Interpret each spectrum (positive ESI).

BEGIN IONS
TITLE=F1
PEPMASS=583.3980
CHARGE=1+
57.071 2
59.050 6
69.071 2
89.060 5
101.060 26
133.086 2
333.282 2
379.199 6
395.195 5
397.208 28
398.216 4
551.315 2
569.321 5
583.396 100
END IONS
Low-mass fragments fit 133.086 C6H13O3+, 101.060 C5H9O2+, 89.060 C4H9O2+, 69.071 C5H9+, 59.050 C3H7O+. Possible markers: 89.060 (polyethylene glycol unit). Retention 38.6 min.

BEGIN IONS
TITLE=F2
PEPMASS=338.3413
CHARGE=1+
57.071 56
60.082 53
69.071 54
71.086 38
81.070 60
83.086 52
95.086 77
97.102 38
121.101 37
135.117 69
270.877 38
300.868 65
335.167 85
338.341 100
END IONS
Composition C22H44NO+; not identified further. Retention 38.9 min.
Assigned peaks: 57.071 C4H9+; 60.082 C3H10N+; 69.071 C5H9+; 71.086 C5H11+; 81.070 C6H9+; 83.086 C6H11+; 95.086 C7H11+; 97.102 C7H13+; 121.101 C9H13+; 135.117 C10H15+; 338.341 C22H44NO+ precursor

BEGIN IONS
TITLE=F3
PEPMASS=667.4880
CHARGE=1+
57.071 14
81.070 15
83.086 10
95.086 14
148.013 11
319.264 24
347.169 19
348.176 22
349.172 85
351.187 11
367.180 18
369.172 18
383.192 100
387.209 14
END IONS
Low-mass fragments fit 95.086 C7H11+, 83.086 C6H11+, 81.070 C6H9+. Retention 39.0 min.

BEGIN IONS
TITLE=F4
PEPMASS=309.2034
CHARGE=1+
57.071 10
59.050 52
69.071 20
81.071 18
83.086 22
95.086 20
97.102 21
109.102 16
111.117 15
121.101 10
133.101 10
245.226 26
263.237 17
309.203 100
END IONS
Tentative composition C16H30NaO4+. Retention 39.0 min.
Possible structures for C16H30O4 [M+Na]+ (probability): 3-butanoyloxydodecanoic acid, CCCCCCCCCC(CC(=O)O)OC(=O)CCC, p=20%; not listed, p=80%
Assigned peaks: 57.071 C4H9+; 59.050 C3H7O+; 69.071 C5H9+; 81.071 C6H9+; 83.086 C6H11+; 95.086 C7H11+; 97.102 C7H13+; 109.102 C8H13+; 111.117 C8H15+ loss of C8H15NaO4; 121.101 C9H13+ loss of C7H17NaO4; 133.101 C10H13+ loss of C6H17NaO4; 309.203 C16H30NaO4+ precursor

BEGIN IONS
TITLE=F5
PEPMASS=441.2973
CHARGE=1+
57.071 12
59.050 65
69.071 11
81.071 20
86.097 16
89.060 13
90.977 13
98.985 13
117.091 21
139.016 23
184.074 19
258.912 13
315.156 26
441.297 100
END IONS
Low-mass fragments fit 117.091 C6H13O2+, 89.060 C4H9O2+, 86.097 C5H12N+, 81.071 C6H9+, 69.071 C5H9+, 57.071 C4H9+. Possible markers: 89.060 (polyethylene glycol unit). Retention 39.4 min.

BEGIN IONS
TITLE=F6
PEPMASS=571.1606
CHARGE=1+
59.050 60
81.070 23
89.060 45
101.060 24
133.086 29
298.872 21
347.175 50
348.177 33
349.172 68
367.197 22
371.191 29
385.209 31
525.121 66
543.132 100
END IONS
Losses from the precursor: C2H4 to 543.132, C2H6O to 525.121. Low-mass fragments fit 133.086 C6H13O3+, 101.060 C5H9O2+, 89.060 C4H9O2+, 81.070 C6H9+, 59.050 C3H7O+. Possible markers: 133.086 (polyethylene glycol unit), 89.060 (polyethylene glycol unit). Retention 39.0 min.

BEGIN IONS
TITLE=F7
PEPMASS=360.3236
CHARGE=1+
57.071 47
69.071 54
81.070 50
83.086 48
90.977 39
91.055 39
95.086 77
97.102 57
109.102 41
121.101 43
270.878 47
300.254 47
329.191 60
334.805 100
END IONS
Tentative composition C22H43NNaO+. This ion alone may not settle the call. Retention 38.8 min.
Assigned peaks: 57.071 C4H9+; 69.071 C5H9+; 81.070 C6H9+; 83.086 C6H11+; 91.055 C7H7+; 95.086 C7H11+; 97.102 C7H13+; 109.102 C8H13+; 121.101 C9H13+

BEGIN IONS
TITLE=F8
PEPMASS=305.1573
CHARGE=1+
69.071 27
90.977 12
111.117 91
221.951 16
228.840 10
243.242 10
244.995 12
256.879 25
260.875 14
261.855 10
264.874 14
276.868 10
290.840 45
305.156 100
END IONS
Low-mass fragments fit 111.117 C8H15+, 69.071 C5H9+. Retention 38.8 min.

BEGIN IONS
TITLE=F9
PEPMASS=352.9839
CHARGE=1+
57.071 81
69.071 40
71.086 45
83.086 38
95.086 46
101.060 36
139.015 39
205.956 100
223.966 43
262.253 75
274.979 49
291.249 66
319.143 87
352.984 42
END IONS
Low-mass fragments fit 101.060 C5H9O2+, 95.086 C7H11+, 83.086 C6H11+, 71.086 C5H11+, 69.071 C5H9+. Retention 38.6 min.

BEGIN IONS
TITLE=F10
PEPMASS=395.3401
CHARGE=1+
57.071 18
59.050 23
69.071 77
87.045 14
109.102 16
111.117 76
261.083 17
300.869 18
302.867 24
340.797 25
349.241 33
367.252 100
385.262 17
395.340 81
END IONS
Low-mass fragments fit 111.117 C8H15+, 109.102 C8H13+, 87.045 C4H7O2+, 69.071 C5H9+, 59.050 C3H7O+. Retention 39.7 min.

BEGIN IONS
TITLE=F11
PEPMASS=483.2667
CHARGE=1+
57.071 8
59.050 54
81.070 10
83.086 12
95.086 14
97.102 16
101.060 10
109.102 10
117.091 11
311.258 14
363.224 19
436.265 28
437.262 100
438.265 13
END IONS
Losses from the precursor: CH2O2 to 437.262. Low-mass fragments fit 117.091 C6H13O2+, 109.102 C8H13+, 101.060 C5H9O2+, 97.102 C7H13+, 95.086 C7H11+, 83.086 C6H11+, 81.070 C6H9+. Retention 39.8 min.

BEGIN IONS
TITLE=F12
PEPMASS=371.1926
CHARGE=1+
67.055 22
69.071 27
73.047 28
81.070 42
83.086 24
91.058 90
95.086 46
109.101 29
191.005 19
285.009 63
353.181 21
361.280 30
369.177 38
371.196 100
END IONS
Low-mass fragments fit 109.101 C8H13+, 95.086 C7H11+, 83.086 C6H11+, 81.070 C6H9+, 69.071 C5H9+, 67.055 C5H7+. Retention 38.7 min.

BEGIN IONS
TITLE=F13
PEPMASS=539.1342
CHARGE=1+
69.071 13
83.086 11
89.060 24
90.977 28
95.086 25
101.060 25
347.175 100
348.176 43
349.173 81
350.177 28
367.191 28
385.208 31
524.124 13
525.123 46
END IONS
Low-mass fragments fit 101.060 C5H9O2+, 95.086 C7H11+, 89.060 C4H9O2+, 83.086 C6H11+, 69.071 C5H9+. Possible markers: 89.060 (polyethylene glycol unit). Retention 39.0 min.

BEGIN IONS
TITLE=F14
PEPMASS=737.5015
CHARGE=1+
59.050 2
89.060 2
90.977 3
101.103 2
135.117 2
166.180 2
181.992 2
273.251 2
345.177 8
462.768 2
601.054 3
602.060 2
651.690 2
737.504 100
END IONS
Low-mass fragments fit 135.117 C10H15+, 89.060 C4H9O2+. Possible markers: 89.060 (polyethylene glycol unit). Retention 39.3 min.

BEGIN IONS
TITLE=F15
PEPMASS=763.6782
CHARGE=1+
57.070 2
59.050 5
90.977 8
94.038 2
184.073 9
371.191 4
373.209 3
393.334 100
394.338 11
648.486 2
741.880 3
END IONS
Tentative composition C46H92NaO6+. This ion alone may not settle the call. Retention 39.7 min.
Assigned peaks: 59.050 C3H7O+; 393.334 C23H46NaO3+

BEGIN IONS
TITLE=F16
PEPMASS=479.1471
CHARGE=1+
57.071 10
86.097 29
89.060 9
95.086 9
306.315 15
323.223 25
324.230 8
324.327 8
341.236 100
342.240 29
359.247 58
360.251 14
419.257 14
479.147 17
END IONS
Low-mass fragments fit 95.086 C7H11+, 89.060 C4H9O2+, 86.097 C5H12N+. Retention 39.1 min.

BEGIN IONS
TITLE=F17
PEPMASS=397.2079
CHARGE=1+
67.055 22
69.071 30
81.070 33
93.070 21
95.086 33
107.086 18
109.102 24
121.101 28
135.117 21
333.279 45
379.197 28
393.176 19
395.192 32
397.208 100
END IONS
Tentative composition C18H29N4O6+. The call may need more than this one scan. Retention 38.6 min.
Assigned peaks: 67.055 C5H7+; 69.071 C5H9+; 81.070 C6H9+; 93.070 C7H9+; 95.086 C7H11+; 107.086 C8H11+; 109.102 C8H13+; 121.101 C9H13+; 135.117 C10H15+; 379.197 C18H27N4O5+ loss of H2O; 397.208 C18H29N4O6+ precursor

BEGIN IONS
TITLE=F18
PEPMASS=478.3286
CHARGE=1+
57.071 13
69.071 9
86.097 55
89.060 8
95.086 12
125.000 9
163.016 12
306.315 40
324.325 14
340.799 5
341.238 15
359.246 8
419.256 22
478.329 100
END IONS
Tentatively the lipid LPE O-19:2 (C24H48NO6P, [M+H]+). Retention 38.6 min.
Assigned peaks: 57.071 C4H9+; 69.071 C5H9+; 86.097 C5H12N+; 95.086 C7H11+; 125.000 C2H6O4P+; 163.016 C5H8O4P+; 306.315 C21H40N+ loss of C3H9O6P; 419.256 C21H40O6P+ loss of C3H9N; 478.329 C24H49NO6P+ precursor

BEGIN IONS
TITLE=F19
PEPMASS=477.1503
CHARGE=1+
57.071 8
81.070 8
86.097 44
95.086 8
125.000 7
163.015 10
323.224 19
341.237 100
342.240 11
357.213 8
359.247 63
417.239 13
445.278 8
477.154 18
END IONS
Low-mass fragments fit 95.086 C7H11+, 86.097 C5H12N+, 81.070 C6H9+, 57.071 C4H9+. Retention 39.5 min.

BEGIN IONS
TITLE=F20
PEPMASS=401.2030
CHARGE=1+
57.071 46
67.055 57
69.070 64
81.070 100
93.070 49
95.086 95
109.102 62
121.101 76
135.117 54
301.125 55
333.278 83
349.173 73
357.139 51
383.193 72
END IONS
Losses from the precursor: H2O to 383.193. Low-mass fragments fit 135.117 C10H15+, 121.101 C9H13+, 109.102 C8H13+, 95.086 C7H11+, 93.070 C7H9+, 81.070 C6H9+, 69.070 C5H9+, 67.055 C5H7+. Retention 38.9 min.

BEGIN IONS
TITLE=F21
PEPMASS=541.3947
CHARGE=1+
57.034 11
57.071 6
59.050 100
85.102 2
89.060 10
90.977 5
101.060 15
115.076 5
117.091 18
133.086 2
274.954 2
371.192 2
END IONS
[M+H]+ of C27H56O10; best candidate, uncertain: PPG (9), CC(O)COC(C)COC(C)COC(C)COC(C)COC(C)COC(C)COC(C)COC(C)CO. Retention 38.4 min.
Possible structures for C27H56O10 [M+H]+ (probability): PPG (9), CC(O)COC(C)COC(C)COC(C)COC(C)COC(C)COC(C)COC(C)COC(C)CO, p=63%; not listed, p=37%
Assigned peaks: 57.034 C3H5O+; 57.071 C4H9+; 59.050 C3H7O+; 89.060 C4H9O2+; 101.060 C5H9O2+; 115.076 C6H11O2+; 117.091 C6H13O2+

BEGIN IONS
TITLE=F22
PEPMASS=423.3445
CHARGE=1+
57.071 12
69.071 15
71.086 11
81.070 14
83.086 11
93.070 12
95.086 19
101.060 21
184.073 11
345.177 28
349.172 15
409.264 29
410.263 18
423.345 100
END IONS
Low-mass fragments fit 101.060 C5H9O2+, 95.086 C7H11+, 93.070 C7H9+, 83.086 C6H11+, 81.070 C6H9+, 71.086 C5H11+, 69.071 C5H9+. Retention 38.9 min.

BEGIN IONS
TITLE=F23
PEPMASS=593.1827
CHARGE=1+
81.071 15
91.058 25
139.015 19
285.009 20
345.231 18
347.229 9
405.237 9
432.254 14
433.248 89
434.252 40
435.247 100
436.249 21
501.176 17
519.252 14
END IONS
Low-mass fragments fit 81.071 C6H9+. Retention 39.7 min.

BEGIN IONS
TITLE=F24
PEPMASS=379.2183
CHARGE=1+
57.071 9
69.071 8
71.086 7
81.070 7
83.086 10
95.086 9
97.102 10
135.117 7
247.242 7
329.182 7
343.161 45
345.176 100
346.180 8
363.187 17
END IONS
Low-mass fragments fit 135.117 C10H15+, 97.102 C7H13+, 95.086 C7H11+, 83.086 C6H11+, 81.070 C6H9+, 71.086 C5H11+, 69.071 C5H9+. Retention 39.0 min.

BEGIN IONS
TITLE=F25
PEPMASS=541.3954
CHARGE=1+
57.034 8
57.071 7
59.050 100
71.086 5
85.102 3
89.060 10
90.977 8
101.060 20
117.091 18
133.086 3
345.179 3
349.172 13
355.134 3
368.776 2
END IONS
[M+H]+ of C27H56O10; best candidate, uncertain: PPG (9), CC(O)COC(C)COC(C)COC(C)COC(C)COC(C)COC(C)COC(C)COC(C)CO. Retention 39.3 min.
Possible structures for C27H56O10 [M+H]+ (probability): PPG (9), CC(O)COC(C)COC(C)COC(C)COC(C)COC(C)COC(C)COC(C)COC(C)CO, p=62%; not listed, p=38%
Assigned peaks: 57.034 C3H5O+; 57.071 C4H9+; 59.050 C3H7O+; 71.086 C5H11+; 89.060 C4H9O2+; 101.060 C5H9O2+; 117.091 C6H13O2+

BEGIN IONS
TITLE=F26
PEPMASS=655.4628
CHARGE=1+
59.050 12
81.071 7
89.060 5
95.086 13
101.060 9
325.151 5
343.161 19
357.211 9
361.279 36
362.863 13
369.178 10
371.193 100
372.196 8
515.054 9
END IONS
Low-mass fragments fit 101.060 C5H9O2+, 95.086 C7H11+, 81.071 C6H9+, 59.050 C3H7O+. Retention 39.1 min.

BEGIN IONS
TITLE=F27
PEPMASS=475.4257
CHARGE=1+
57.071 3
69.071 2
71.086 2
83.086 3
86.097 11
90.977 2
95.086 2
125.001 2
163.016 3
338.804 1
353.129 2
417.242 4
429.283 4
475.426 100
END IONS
Low-mass fragments fit 95.086 C7H11+, 83.086 C6H11+, 69.071 C5H9+. Retention 39.6 min.

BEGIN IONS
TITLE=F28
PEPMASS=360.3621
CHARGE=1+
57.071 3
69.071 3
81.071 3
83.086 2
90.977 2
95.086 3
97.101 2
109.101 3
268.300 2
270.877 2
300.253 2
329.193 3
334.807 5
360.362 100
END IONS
Low-mass fragments fit 109.101 C8H13+, 97.101 C7H13+, 95.086 C7H11+, 83.086 C6H11+, 81.071 C6H9+, 69.071 C5H9+, 57.071 C4H9+. Retention 39.3 min.

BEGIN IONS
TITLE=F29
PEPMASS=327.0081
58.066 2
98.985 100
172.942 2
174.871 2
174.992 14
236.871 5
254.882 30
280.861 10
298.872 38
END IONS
Tentative composition C9H19Cl3O4P+. Retention 38.6 min.

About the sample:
Species: Bathymodiolus azoricus
Acquired on: Q Exactive
Preparation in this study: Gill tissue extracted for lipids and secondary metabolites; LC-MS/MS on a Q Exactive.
Material: gill tissue
Dataset: Bathymodiolus comp
Accession: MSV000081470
